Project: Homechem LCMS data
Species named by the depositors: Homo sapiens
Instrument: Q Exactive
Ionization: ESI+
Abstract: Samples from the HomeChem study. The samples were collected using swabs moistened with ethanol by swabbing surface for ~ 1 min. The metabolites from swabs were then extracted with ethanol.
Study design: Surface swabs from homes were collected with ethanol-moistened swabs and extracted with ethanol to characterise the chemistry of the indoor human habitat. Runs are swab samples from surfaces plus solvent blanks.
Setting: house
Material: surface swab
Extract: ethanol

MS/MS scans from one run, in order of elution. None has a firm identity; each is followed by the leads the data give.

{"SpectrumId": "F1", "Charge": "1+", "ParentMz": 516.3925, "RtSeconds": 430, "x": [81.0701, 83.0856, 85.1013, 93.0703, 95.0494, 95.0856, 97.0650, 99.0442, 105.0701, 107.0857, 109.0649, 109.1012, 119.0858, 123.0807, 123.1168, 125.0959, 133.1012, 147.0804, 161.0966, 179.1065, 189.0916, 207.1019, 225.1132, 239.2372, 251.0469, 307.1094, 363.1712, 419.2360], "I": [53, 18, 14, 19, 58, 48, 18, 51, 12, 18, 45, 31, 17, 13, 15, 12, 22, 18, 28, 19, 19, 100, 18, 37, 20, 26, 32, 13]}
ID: Likely formula C28H50O7 ([M+NH4]+, ion C28H54NO7+).
Candidates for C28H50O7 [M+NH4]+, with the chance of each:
- 16% CCCCCCCCCCCCCCCC(=O)OCC1OC2(O)C(C)(C)C2(O)C2(O)C(C)(C)C12O
- 84% none of these

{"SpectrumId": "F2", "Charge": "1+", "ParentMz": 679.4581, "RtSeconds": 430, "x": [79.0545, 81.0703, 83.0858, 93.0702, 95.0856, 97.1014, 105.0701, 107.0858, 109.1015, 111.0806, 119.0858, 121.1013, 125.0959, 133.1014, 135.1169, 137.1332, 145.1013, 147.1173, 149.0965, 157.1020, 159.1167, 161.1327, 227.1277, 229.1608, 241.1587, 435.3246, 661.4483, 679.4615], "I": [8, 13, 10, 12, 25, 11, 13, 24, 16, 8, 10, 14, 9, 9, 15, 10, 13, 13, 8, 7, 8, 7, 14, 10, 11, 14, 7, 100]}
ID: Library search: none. Formula candidates: C42H63O7+, score 0.83. The first would be C42H62O7 as [M+H]+. Neutral losses: H2O to 661.4483. Low-mass fragments fit 147.1173 C11H15+, 145.1013 C11H13+, 135.1169 C10H15+, 109.1015 C8H13+, 107.0858 C8H11+, 105.0701 C8H9+, 95.0856 C7H11+, 81.0703 C6H9+.

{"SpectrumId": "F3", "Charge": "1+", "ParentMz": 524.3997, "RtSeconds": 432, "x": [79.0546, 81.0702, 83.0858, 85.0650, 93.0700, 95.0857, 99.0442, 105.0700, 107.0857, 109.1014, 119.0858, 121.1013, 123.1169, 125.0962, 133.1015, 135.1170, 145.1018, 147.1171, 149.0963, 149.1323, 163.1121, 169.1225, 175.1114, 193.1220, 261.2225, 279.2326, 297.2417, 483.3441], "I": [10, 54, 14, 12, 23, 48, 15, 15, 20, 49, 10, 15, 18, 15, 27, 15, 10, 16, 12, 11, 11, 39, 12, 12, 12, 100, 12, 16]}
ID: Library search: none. Formula candidates: C27H58NO6S+, score 0.15. Low-mass fragments fit 169.1225 C10H17O2+, 147.1171 C11H15+, 123.1169 C9H15+, 109.1014 C8H13+, 107.0857 C8H11+, 95.0857 C7H11+, 93.0700 C7H9+, 81.0702 C6H9+.

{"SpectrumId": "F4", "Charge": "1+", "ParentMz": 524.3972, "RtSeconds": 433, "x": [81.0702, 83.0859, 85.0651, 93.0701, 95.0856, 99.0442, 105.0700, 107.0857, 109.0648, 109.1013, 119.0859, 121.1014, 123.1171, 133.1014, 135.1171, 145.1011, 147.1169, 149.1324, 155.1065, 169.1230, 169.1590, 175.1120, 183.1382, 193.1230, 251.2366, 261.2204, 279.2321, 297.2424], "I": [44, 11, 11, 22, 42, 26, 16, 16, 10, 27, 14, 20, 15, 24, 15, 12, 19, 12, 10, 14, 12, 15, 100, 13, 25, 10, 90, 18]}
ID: Best ion formula, uncertain: C30H54NO6+. A better scan would help confirm this.

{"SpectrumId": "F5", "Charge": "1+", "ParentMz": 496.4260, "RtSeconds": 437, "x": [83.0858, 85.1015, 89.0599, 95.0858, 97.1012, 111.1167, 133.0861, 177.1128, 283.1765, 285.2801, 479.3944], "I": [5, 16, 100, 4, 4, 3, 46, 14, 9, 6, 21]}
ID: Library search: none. No confident formula. Low-mass fragments fit 89.0599 C4H9O2+, 85.1015 C6H13+. Possible markers: 89.0599 (polyethylene glycol unit).

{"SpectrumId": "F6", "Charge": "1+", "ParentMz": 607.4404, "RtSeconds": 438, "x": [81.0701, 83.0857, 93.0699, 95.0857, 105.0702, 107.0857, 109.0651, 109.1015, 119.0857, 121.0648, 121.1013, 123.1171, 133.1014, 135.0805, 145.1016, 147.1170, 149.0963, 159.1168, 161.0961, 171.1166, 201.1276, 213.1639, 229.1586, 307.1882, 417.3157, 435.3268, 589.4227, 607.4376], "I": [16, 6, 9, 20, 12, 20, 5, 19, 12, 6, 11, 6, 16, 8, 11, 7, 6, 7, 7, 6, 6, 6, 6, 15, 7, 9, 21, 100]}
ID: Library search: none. No confident formula. Low-mass fragments fit 145.1016 C11H13+, 119.0857 C9H11+, 109.1015 C8H13+, 107.0857 C8H11+, 105.0702 C8H9+, 95.0857 C7H11+, 93.0699 C7H9+, 81.0701 C6H9+.

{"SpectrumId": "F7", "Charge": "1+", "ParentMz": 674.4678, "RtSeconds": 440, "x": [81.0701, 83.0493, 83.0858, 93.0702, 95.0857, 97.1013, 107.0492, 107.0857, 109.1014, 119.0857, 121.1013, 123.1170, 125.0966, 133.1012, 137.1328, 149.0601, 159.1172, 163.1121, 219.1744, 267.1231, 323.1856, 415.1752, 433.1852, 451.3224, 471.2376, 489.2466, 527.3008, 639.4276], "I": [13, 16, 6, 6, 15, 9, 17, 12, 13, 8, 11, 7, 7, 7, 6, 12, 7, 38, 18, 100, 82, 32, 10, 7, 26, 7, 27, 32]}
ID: [M+NH4]+ of C39H60O8; a weak lead is CC(C)(C)c1cc(CCC(=O)OCC(CO)(CO)COC(=O)CCc2cc(C(C)(C)C)c(O)c(C(C)(C)C)c2)cc(C(C)(C)C)c1O or something close to it.
Candidates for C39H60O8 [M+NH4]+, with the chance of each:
- 36% CC(C)(C)c1cc(CCC(=O)OCC(CO)(CO)COC(=O)CCc2cc(C(C)(C)C)c(O)c(C(C)(C)C)c2)cc(C(C)(C)C)c1O
- 64% none of these

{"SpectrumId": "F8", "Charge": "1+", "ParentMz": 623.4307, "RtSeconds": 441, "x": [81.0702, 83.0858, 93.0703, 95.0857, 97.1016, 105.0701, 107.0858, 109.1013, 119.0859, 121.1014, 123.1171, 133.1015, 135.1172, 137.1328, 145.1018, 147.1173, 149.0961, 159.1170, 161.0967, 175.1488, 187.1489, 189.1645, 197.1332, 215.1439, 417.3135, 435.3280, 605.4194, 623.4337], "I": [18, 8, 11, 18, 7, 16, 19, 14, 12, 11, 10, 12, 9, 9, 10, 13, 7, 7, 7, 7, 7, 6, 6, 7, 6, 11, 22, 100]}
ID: Best ion formula, uncertain: C39H59O6+.

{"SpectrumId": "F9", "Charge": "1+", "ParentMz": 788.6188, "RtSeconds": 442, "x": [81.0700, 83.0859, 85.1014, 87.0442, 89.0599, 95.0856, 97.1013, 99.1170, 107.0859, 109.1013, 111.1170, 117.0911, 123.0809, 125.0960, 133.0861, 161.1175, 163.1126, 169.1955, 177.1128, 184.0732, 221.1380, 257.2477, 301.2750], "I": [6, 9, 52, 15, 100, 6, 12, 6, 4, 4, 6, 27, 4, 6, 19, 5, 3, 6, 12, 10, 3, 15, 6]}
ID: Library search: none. No confident formula. Low-mass fragments fit 117.0911 C6H13O2+, 111.1170 C8H15+, 99.1170 C7H15+, 97.1013 C7H13+, 89.0599 C4H9O2+, 87.0442 C4H7O2+, 85.1014 C6H13+, 83.0859 C6H11+. Possible markers: 89.0599 (polyethylene glycol unit).

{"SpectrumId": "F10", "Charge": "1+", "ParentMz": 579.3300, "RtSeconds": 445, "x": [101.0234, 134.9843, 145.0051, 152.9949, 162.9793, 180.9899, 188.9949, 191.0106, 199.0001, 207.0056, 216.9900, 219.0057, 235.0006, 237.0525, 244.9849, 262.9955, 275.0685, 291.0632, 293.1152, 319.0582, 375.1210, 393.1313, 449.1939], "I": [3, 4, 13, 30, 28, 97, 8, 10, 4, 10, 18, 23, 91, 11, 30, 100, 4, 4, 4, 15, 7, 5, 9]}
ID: Best ion formula, uncertain: C28H52O10P+.

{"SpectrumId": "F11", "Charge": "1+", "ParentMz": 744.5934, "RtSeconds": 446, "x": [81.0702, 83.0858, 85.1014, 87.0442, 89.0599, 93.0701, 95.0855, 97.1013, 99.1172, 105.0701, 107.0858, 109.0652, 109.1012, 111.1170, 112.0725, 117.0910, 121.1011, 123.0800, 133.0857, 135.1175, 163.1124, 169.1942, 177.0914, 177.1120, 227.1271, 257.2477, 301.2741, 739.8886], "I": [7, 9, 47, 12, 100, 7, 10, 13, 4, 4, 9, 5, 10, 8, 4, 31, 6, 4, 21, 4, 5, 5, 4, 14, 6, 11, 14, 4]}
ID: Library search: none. No confident formula. Low-mass fragments fit 117.0910 C6H13O2+, 109.1012 C8H13+, 97.1013 C7H13+, 95.0855 C7H11+, 89.0599 C4H9O2+, 87.0442 C4H7O2+, 85.1014 C6H13+, 83.0858 C6H11+. Possible markers: 89.0599 (polyethylene glycol unit).

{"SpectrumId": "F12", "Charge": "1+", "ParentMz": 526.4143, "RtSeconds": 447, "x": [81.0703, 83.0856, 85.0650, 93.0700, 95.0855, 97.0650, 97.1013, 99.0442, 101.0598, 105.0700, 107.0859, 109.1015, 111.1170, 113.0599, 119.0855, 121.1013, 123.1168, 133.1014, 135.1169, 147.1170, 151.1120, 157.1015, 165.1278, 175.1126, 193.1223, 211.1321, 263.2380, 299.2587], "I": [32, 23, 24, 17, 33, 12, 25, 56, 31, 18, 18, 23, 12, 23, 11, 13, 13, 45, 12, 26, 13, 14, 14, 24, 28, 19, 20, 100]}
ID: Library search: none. No confident formula. Low-mass fragments fit 147.1170 C11H15+, 113.0599 C6H9O2+, 101.0598 C5H9O2+, 99.0442 C5H7O2+, 97.1013 C7H13+, 95.0855 C7H11+, 85.0650 C5H9O+, 81.0703 C6H9+.

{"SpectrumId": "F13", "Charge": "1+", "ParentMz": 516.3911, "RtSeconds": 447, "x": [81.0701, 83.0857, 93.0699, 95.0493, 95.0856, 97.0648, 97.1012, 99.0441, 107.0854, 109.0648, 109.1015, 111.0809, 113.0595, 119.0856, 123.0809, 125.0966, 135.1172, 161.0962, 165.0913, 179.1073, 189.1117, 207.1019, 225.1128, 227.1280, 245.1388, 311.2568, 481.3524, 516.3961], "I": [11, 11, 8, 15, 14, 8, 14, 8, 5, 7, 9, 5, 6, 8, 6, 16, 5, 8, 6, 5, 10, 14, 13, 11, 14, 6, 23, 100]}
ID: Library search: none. Formula candidates: C28H54NO7+, score 0.86. Neutral losses: H2O + NH3 to 481.3524. Low-mass fragments fit 109.1015 C8H13+, 99.0441 C5H7O2+, 97.1012 C7H13+, 95.0856 C7H11+, 95.0493 C6H7O+, 93.0699 C7H9+, 83.0857 C6H11+, 81.0701 C6H9+.

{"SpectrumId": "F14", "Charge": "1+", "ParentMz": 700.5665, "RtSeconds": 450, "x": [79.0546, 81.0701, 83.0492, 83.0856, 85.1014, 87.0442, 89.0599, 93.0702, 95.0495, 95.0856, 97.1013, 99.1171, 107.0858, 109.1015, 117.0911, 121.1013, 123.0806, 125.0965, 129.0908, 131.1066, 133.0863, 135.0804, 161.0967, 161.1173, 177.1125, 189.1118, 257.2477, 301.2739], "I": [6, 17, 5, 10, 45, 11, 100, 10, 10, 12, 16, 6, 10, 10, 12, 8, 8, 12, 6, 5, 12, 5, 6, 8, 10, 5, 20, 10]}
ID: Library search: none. No confident formula. Low-mass fragments fit 117.0911 C6H13O2+, 97.1013 C7H13+, 95.0856 C7H11+, 93.0702 C7H9+, 89.0599 C4H9O2+, 87.0442 C4H7O2+, 85.1014 C6H13+, 81.0701 C6H9+. Possible markers: 89.0599 (polyethylene glycol unit).

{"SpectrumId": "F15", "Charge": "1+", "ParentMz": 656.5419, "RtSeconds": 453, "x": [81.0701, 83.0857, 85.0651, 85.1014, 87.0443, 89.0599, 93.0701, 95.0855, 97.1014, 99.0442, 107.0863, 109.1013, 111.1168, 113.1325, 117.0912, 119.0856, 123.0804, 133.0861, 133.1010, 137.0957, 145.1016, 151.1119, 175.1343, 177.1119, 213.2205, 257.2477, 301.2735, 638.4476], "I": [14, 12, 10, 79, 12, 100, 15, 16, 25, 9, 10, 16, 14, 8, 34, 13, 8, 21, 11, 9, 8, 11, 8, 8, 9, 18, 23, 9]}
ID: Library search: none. No confident formula. Low-mass fragments fit 117.0912 C6H13O2+, 109.1013 C8H13+, 97.1014 C7H13+, 95.0855 C7H11+, 93.0701 C7H9+, 89.0599 C4H9O2+, 85.1014 C6H13+, 81.0701 C6H9+. Possible markers: 89.0599 (polyethylene glycol unit).

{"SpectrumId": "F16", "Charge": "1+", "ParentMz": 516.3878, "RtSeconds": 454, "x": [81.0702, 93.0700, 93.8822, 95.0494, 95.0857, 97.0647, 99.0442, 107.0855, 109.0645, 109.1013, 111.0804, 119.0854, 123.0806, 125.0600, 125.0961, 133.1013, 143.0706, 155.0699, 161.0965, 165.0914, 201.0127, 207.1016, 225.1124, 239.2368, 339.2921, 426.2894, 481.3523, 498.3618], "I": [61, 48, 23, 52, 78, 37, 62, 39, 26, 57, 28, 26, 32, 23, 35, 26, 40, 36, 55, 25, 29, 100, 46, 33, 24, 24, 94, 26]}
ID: Best ion formula, uncertain: C26H55NNaO7+. Another ion of the same compound would help confirm this.

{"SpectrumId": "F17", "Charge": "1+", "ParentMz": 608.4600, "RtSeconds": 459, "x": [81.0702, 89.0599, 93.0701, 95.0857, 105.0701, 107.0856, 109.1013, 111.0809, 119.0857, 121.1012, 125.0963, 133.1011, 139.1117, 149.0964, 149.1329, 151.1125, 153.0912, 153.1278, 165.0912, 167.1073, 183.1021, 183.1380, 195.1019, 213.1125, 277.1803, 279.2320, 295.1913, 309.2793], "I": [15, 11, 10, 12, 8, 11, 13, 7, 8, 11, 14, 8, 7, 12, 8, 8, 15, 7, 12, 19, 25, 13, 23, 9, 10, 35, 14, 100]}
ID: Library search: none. No confident formula. Low-mass fragments fit 167.1073 C10H15O2+, 149.0964 C10H13O+, 109.1013 C8H13+, 107.0856 C8H11+, 95.0857 C7H11+, 93.0701 C7H9+, 89.0599 C4H9O2+, 81.0702 C6H9+.

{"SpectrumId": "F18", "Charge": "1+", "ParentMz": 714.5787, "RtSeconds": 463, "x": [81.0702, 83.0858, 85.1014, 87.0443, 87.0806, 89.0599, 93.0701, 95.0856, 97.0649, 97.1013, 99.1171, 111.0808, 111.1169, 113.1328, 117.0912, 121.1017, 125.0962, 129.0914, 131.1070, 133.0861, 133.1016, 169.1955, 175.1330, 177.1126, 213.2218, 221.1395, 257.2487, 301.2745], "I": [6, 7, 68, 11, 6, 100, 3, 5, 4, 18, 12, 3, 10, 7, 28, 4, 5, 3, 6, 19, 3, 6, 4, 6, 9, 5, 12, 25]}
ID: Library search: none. No confident formula. Low-mass fragments fit 117.0912 C6H13O2+, 111.1169 C8H15+, 99.1171 C7H15+, 97.1013 C7H13+, 89.0599 C4H9O2+, 87.0443 C4H7O2+, 85.1014 C6H13+, 83.0858 C6H11+. Possible markers: 89.0599 (polyethylene glycol unit).

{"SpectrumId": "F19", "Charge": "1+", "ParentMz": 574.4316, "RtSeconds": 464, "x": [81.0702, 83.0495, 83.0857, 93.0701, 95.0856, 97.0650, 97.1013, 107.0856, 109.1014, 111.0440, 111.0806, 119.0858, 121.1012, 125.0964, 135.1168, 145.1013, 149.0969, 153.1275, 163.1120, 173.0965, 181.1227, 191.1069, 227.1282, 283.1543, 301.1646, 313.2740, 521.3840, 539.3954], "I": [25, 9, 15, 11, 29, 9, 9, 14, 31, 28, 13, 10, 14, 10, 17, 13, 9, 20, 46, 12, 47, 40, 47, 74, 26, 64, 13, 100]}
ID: Best ion formula, uncertain: C31H60NO8+.
